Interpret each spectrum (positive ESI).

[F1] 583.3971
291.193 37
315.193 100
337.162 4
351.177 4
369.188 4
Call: Candidate ion formulas, none certain: C34H56NaO6+ (score 0.18, explains 66%). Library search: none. Retention time: 14.3 min.

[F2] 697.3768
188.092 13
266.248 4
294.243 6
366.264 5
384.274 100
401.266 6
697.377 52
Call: Formula: undetermined. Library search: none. Retention time: 15.1 min.

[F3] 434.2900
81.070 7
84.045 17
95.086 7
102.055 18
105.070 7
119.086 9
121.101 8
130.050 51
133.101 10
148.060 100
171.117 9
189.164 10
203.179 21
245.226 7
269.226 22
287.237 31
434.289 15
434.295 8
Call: Probably FA 20:4 amide of glutamic acid, C25H39NO5, as [M+H]+. Confidence 0.79. Retention time: 15.0 min.
Peak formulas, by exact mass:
- 81.070 C6H9+
- 84.045 C4H6NO+
- 95.086 C7H11+
- 102.055 C4H8NO2+
- 105.070 C8H9+
- 119.086 C9H11+
- 121.101 C9H13+
- 130.050 C5H8NO3+
- 133.101 C10H13+
- 148.060 C5H10NO4+
- 171.117 C13H15+
- 189.164 C14H21+
- 203.179 C15H23+
- 245.226 C18H29+ (loss of C7H11NO5)
- 269.226 C20H29+ (loss of C5H11NO5)
- 287.237 C20H31O+ (loss of C5H9NO4)
- 434.289 precursor
- 434.295 precursor

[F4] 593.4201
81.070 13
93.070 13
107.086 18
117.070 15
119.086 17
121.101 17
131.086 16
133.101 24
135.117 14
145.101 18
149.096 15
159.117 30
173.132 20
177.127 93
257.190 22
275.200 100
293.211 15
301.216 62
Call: Candidate ion formulas, none certain: C38H57O5+ (score 0.88, explains 100%). If C38H57O5+: fragments: 301.216 C20H29O2+, 293.211 C18H29O3+, 275.200 C18H27O2+, 257.190 C18H25O+, 177.127 C12H17O+, 173.132 C13H17+, 159.117 C12H15+, 149.096 C10H13O+, 145.101 C11H13+, 135.117 C10H15+, 133.101 C10H13+, 131.086 C10H11+, 121.101 C9H13+, 119.086 C9H11+, 117.070 C9H9+, 107.086 C8H11+, 93.070 C7H9+, 81.070 C6H9+. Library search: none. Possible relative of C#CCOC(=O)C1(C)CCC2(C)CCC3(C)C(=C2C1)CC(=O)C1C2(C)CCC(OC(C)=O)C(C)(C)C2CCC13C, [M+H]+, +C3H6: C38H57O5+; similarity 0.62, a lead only. Retention time: 14.3 min.

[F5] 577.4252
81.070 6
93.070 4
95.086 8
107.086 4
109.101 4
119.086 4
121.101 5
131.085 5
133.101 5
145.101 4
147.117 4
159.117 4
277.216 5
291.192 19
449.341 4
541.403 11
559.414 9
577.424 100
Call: Tentative composition C38H57O4+. Confidence 0.79. Retention time: 14.1 min.
Peak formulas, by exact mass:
- 81.070 C6H9+
- 93.070 C7H9+
- 95.086 C7H11+
- 107.086 C8H11+
- 109.101 C8H13+
- 119.086 C9H11+
- 121.101 C9H13+
- 131.085 C10H11+
- 133.101 C10H13+
- 145.101 C11H13+
- 147.117 C11H15+
- 159.117 C12H15+
- 277.216 C18H29O2+
- 449.341 C31H45O2+ (loss of C7H12O2)
- 541.403 C38H53O2+ (loss of 2 H2O)
- 559.414 C38H55O3+ (loss of H2O)
- 577.424 precursor

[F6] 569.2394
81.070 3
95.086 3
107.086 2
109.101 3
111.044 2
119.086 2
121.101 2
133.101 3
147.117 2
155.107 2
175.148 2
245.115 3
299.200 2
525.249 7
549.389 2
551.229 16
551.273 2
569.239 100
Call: Precursor loses H2O to 551.229, CO2 to 525.249. Low-mass fragments fit 155.107 C9H15O2+, 147.117 C11H15+, 133.101 C10H13+, 121.101 C9H13+, 119.086 C9H11+, 111.044 C6H7O2+, 109.101 C8H13+, 107.086 C8H11+, 95.086 C7H11+. Candidate ion formulas, none certain: C32H33N4O6+ (score 0.31, explains 82%). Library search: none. Retention time: 15.4 min.

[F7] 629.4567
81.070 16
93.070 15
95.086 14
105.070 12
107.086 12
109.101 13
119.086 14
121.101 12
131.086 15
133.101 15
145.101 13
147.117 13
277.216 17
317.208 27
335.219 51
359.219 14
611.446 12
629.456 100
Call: Precursor loses H2O to 611.446. Low-mass fragments fit 147.117 C11H15+, 145.101 C11H13+, 133.101 C10H13+, 131.086 C10H11+, 121.101 C9H13+, 119.086 C9H11+, 109.101 C8H13+, 107.086 C8H11+, 105.070 C8H9+, 95.086 C7H11+, 93.070 C7H9+, 81.070 C6H9+. Formula: undetermined. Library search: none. Retention time: 14.7 min.

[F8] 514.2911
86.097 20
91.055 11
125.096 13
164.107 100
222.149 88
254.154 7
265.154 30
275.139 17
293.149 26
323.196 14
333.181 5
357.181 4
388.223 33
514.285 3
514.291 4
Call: Candidate ion formulas, none certain: C28H40N3O6+ (score 0.73, explains 97%). The first would be C28H39N3O6 as [M+H]+. If C28H40N3O6+: main product ions: 388.223 C21H30N3O4+, 333.181 C18H25N2O4+, 323.196 C17H27N2O4+, 293.149 C15H21N2O4+, 275.139 C15H19N2O3+, 265.154 C14H21N2O3+, 254.154 C17H20NO+, 222.149 C13H20NO2+, 164.107 C10H14NO+, 125.096 C8H13O+, 91.055 C7H7+, 86.097 C5H12N+. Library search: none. Retention time: 14.8 min.

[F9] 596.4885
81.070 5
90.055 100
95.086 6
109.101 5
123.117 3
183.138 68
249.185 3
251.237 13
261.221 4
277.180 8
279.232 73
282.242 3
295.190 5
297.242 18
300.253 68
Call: Tentative composition C35H66NO6+. Confidence 0.82. Retention time: 15.0 min.
Peak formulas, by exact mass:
- 81.070 C6H9+
- 95.086 C7H11+
- 109.101 C8H13+
- 183.138 C11H19O2+
- 251.237 C17H31O+
- 277.180 C17H25O3+
- 279.232 C18H31O2+
- 295.190 C17H27O4+
- 297.242 C18H33O3+
- 300.253 C17H34NO3+

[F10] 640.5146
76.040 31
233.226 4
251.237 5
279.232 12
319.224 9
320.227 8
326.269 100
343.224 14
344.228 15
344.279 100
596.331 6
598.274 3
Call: Tentative composition C37H70NO7+. Confidence 0.87. Retention time: 15.1 min.
Peak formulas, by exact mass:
- 233.226 C17H29+
- 251.237 C17H31O+
- 279.232 C18H31O2+
- 326.269 C19H36NO3+
- 344.279 C19H38NO4+

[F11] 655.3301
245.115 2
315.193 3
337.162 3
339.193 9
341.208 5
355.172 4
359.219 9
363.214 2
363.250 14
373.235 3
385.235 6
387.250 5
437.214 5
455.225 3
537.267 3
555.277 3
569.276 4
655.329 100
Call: C31H52NaO13+; most likely C31H52O13 as [M+Na]+. No structure assigned. Confidence 0.76. Retention time: 14.4 min.
Peak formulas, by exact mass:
- 245.115 C13H18NaO3+
- 315.193 C18H28NaO3+
- 337.162 C16H26NaO6+
- 339.193 C20H28NaO3+
- 341.208 C20H30NaO3+
- 355.172 C16H28NaO7+
- 359.219 C20H32NaO4+
- 363.214 C19H32NaO5+
- 363.250 C20H36NaO4+
- 373.235 C21H34NaO4+
- 385.235 C22H34NaO4+
- 387.250 C22H36NaO4+
- 437.214 C21H34NaO8+
- 455.225 C21H36NaO9+
- 537.267 C26H42NaO10+ (loss of C5H10O3)
- 555.277 C26H44NaO11+ (loss of C5H8O2)
- 655.329 precursor

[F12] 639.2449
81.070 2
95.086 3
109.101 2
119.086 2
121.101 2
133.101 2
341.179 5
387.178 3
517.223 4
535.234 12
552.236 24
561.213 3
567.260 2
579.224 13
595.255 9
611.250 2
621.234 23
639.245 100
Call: C35H35N4O8+; most likely C35H34N4O8 as [M+H]+. No structure assigned. Confidence 0.82. Retention time: 15.6 min.
Peak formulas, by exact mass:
- 81.070 C6H9+
- 95.086 C7H11+
- 109.101 C8H13+
- 119.086 C9H11+
- 121.101 C9H13+
- 133.101 C10H13+
- 552.236 C32H32N4O5+•
- 561.213 C33H29N4O5+ (loss of C2H6O3)
- 567.260 C33H35N4O5+ (loss of C2O3)
- 579.224 C33H31N4O6+ (loss of C2H4O2)
- 595.255 C34H35N4O6+ (loss of CO2)
- 611.250 C34H35N4O7+ (loss of CO)
- 621.234 C35H33N4O7+ (loss of H2O)
- 639.245 precursor

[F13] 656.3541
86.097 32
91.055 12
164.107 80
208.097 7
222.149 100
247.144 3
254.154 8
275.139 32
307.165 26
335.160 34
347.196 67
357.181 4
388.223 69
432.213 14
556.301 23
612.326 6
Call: Low-mass fragments fit 164.107 C10H14NO+, 91.055 C7H7+, 86.097 C5H12N+. Candidate ion formulas, none certain: C35H50N3O9+ (score 0.35, explains 97%). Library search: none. Retention time: 15.3 min.

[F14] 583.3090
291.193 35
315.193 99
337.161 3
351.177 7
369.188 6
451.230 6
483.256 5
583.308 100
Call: Formula: undetermined. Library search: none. Retention time: 14.3 min.

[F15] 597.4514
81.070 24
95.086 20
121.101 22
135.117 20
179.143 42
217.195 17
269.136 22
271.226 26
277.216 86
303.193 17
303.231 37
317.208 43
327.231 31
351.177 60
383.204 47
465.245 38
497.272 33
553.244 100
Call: Tentative composition C38H61O5+. Confidence 0.58. Retention time: 14.6 min.
Peak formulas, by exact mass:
- 81.070 C6H9+
- 95.086 C7H11+
- 121.101 C9H13+
- 135.117 C10H15+
- 179.143 C12H19O+
- 217.195 C16H25+
- 271.226 C16H31O3+
- 277.216 C18H29O2+
- 303.231 C20H31O2+
- 327.231 C22H31O2+

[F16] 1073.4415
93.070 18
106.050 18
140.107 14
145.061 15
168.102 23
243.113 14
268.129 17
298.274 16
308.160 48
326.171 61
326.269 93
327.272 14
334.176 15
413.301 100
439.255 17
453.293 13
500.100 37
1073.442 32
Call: Low-mass fragments fit 145.061 C5H9N2O3+, 140.107 C8H14NO+, 106.050 C3H8NO3+, 93.070 C7H9+. Formula: undetermined. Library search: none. Retention time: 14.4 min.

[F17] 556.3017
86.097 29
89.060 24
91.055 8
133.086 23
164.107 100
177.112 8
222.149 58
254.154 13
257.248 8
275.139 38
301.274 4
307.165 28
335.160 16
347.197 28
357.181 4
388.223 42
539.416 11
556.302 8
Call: Low-mass fragments fit 164.107 C10H14NO+, 133.086 C6H13O3+. Candidate ion formulas, none certain: C30H42N3O7+ (score 0.32, explains 76%). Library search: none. Retention time: 15.3 min.

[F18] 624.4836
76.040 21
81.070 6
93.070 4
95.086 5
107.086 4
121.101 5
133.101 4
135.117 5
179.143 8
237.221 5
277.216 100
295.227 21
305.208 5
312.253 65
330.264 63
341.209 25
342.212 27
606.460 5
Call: Tentative composition C36H66NO7+. Confidence 0.58. Retention time: 14.7 min.
Peak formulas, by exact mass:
- 81.070 C6H9+
- 93.070 C7H9+
- 95.086 C7H11+
- 107.086 C8H11+
- 121.101 C9H13+
- 135.117 C10H15+
- 179.143 C12H19O+
- 237.221 C16H29O+
- 277.216 C18H29O2+
- 295.227 C18H31O3+
- 312.253 C18H34NO3+
- 330.264 C18H36NO4+

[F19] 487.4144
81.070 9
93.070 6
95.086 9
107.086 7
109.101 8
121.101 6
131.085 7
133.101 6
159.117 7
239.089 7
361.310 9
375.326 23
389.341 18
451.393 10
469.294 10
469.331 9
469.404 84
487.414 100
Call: Tentatively the lipid FA 32:5;O (C32H54O3, [M+H]+). Confidence 0.50. Retention time: 13.8 min.
Peak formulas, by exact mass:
- 81.070 C6H9+
- 93.070 C7H9+
- 95.086 C7H11+
- 107.086 C8H11+
- 109.101 C8H13+
- 121.101 C9H13+
- 131.085 C10H11+
- 133.101 C10H13+
- 159.117 C12H15+
- 361.310 C24H41O2+ (loss of C8H14O)
- 375.326 C25H43O2+ (loss of C7H12O)
- 389.341 C26H45O2+ (loss of C6H10O)
- 451.393 C32H51O+ (loss of 2 H2O)
- 469.404 C32H53O2+ (loss of H2O)
- 487.414 precursor

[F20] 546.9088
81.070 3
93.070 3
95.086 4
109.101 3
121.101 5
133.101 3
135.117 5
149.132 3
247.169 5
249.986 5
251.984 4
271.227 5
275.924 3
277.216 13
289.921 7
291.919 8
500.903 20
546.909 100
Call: Precursor loses CH2O2 to 500.903. Low-mass fragments fit 149.132 C11H17+, 135.117 C10H15+, 133.101 C10H13+, 121.101 C9H13+, 109.101 C8H13+, 95.086 C7H11+, 93.070 C7H9+. Formula: undetermined. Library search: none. Retention time: 14.5 min.

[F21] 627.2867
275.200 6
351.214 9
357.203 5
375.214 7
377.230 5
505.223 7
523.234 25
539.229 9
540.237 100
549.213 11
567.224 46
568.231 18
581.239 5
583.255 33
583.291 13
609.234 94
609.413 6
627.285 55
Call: Composition C30H53BrNaO7+; not identified further. This ion alone may not settle the call. Retention time: 15.5 min.

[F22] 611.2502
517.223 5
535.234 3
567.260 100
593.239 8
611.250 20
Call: C34H35N4O7+; most likely C34H34N4O7 as [M+H]+. No structure assigned. Confidence 0.82. Retention time: 15.4 min.
Peak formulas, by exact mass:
- 567.260 C33H35N4O5+ (loss of CO2)
- 593.239 C34H33N4O6+ (loss of H2O)
- 611.250 precursor

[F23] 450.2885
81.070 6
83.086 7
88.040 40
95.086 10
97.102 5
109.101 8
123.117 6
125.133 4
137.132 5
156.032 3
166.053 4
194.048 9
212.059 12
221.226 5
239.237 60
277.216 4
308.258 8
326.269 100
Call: Tentative composition C22H44NO6S+. Confidence 0.72. Retention time: 14.5 min.
Peak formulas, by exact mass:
- 81.070 C6H9+
- 83.086 C6H11+
- 88.040 C3H6NO2+
- 95.086 C7H11+
- 97.102 C7H13+
- 109.101 C8H13+
- 123.117 C9H15+
- 137.132 C10H17+
- 166.053 C5H12NO3S+
- 194.048 C6H12NO4S+
- 212.059 C6H14NO5S+
- 221.226 C16H29+
- 239.237 C16H31O+
- 308.258 C19H34NO2+ (loss of C3H10O4S)
- 326.269 C19H36NO3+ (loss of C3H8O3S)

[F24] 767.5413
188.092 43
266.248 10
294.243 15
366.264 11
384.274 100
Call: Tentative composition C42H75N2O10+. Confidence 0.52. Retention time: 15.2 min.
Peak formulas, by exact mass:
- 188.092 C8H14NO4+
- 266.248 C17H32NO+
- 294.243 C18H32NO2+
- 366.264 C21H36NO4+
- 384.274 C21H38NO5+

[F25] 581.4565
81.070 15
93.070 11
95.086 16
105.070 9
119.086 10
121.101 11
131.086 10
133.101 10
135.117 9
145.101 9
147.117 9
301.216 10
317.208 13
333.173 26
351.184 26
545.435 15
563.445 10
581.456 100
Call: Tentative composition C38H61O4+. Confidence 0.63. Retention time: 14.6 min.
Peak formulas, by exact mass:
- 81.070 C6H9+
- 93.070 C7H9+
- 95.086 C7H11+
- 105.070 C8H9+
- 119.086 C9H11+
- 121.101 C9H13+
- 131.086 C10H11+
- 133.101 C10H13+
- 135.117 C10H15+
- 145.101 C11H13+
- 147.117 C11H15+
- 301.216 C20H29O2+
- 545.435 C38H57O2+ (loss of 2 H2O)
- 563.445 C38H59O3+ (loss of H2O)
- 581.456 precursor

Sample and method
Species: Cyanobacteria
MS platform: Q Exactive
Preparation in this study: Crude extract, SPE fractions and purified compound analysed by UHR-MS/MS on a Q Exactive at 140k resolution.
Sample: method: Q Exactive, 140k resolution
Dataset: MS/MS screening of Rivulariapeptolide Extracts
